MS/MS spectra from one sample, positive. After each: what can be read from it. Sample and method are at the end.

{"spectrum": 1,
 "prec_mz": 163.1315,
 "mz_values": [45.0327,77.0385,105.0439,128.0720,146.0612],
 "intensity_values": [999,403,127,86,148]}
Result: Fragments with one fitting formula: 45.0327 C2H5O+. Formula candidates: C8H19O3+ (score 0.43, explains 61%). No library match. Elutes at 13.4 min.

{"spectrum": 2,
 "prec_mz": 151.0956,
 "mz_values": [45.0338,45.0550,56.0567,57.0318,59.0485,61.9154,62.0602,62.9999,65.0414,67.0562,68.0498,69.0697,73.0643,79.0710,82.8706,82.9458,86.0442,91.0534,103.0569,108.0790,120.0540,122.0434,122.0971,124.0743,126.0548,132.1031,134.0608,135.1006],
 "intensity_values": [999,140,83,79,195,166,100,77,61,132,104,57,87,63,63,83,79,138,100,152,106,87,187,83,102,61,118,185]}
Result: Ion formula C6H15O4+; adduct and structure open. Elutes at 12.8 min.

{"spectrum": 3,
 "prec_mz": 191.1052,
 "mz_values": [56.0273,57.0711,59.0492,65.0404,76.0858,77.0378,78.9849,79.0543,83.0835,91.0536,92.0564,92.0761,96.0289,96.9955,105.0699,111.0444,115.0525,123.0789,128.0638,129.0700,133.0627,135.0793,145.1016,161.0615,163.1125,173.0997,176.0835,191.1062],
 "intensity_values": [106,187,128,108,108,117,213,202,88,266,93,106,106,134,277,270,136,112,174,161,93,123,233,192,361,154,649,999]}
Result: Ion formula C12H15O2+; adduct and structure open. Elutes at 13.2 min.

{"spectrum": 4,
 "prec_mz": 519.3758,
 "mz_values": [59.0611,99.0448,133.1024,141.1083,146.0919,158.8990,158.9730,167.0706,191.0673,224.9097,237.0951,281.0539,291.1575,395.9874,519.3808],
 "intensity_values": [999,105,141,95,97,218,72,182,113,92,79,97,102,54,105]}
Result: Fragments with one fitting formula: 167.0706 C9H11O3+, 146.0919 C5H12N3O2+. No formula scored well. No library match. Elutes at 5.9 min.

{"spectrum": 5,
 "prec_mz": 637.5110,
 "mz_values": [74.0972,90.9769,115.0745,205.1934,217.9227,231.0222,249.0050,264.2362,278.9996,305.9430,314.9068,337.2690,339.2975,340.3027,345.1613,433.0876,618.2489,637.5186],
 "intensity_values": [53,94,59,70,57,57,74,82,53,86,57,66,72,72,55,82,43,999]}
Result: Tentative composition C40H70NaO4+. Another ion of the same compound would help confirm this. Elutes at 17.9 min.

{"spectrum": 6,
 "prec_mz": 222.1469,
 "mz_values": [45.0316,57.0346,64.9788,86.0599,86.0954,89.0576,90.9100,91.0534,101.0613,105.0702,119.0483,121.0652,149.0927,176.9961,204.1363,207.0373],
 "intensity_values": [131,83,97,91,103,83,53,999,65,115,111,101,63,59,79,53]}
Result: Tentative composition C13H20NO2+. Elutes at 8.8 min.
Peak formulas, by exact mass: 86.0599: C4H8NO+; 86.0954: C5H12N+; 91.0534: C7H7+; 105.0702: C8H9+; 119.0483: C8H7O+; 121.0652: C8H9O+

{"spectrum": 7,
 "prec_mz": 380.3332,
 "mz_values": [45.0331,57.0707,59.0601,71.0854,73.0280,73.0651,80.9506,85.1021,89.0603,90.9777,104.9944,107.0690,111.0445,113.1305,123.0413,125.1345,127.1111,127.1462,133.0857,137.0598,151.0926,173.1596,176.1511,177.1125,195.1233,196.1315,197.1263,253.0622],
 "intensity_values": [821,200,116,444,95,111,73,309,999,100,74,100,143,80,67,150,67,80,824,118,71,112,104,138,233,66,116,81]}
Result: Fragments with one fitting formula: 137.0598 C8H9O2+, 133.0857 C6H13O3+, 111.0445 C6H7O2+, 73.0651 C4H9O+, 73.0280 C3H5O2+, 71.0854 C5H11+, 59.0601 C2H7N2+, 45.0331 C2H5O+. No formula scored well. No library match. Elutes at 9.2 min.

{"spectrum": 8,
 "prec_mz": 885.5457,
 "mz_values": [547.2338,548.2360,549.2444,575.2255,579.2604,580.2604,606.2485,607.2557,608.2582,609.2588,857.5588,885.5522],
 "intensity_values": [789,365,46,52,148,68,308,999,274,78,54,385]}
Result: Ion C55H73N4O6+, likely [M+H]+ of C55H72N4O6; structure open. Class: Tetrapyrroles and derivatives. Elutes at 18.0 min.
Peak formulas, by exact mass: 547.2338: C33H31N4O4+; 575.2255: C34H31N4O5+; 579.2604: C34H35N4O5+; 606.2485: C35H34N4O6+•; 607.2557: C35H35N4O6+; 857.5588: C54H73N4O5+ (CO lost); 885.5522: C55H73N4O6+ precursor
Ranked candidates for C55H72N4O6 [M+H]+: 0.30 C=CC1=C(C)C2=NC1=CC1=NC(=C(CC)C1=CO)C=c1[nH]c3c(c1C)C(=O)C(C(=O)OC)C=3C1=NC(=C2)C(C)C1CCC(=O)OCC=C(C)CCCC(C)CCCC(C)CCCC(C)C; 0.07 C=CC1=C(C)C2=NC1=CC1=NC(=CC3=NC4=C(C5=NC(=C2)C(C)C5CCC(=O)OCC=C(C)CCCC(C)CCCC(C)CCCC(C)C)C(O)(C(=O)OC)C(=O)C4=C3C)C(CC)=C1C; 0.04 C=CC1=C2C=C3N=C(C=c4[nH]c5c(c4C)C(=O)C(C(=O)OC)C=5C4=NC(=CC(=N2)C1=CO)C(C)C4CCC(=O)OCC=C(C)CCCC(C)CCCC(C)CCCC(C)C)C(CC)=C3C; 0.59 none of these

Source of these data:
Sample origin: Nepenthes x ventrata
Mass spectrometer: Bruker Daltonics maXis series
Study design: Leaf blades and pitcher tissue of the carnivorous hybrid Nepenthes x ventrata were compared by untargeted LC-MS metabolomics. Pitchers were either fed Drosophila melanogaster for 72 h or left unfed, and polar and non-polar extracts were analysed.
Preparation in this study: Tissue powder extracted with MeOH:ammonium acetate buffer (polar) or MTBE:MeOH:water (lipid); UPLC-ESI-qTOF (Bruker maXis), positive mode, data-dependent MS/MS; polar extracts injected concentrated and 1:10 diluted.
Time: 0 h
Extract: non-polar (MTBE)
Treatment: untreated (no prey)
Method: diluted 1:10 injection, positive mode
Material: leaf blade
Title: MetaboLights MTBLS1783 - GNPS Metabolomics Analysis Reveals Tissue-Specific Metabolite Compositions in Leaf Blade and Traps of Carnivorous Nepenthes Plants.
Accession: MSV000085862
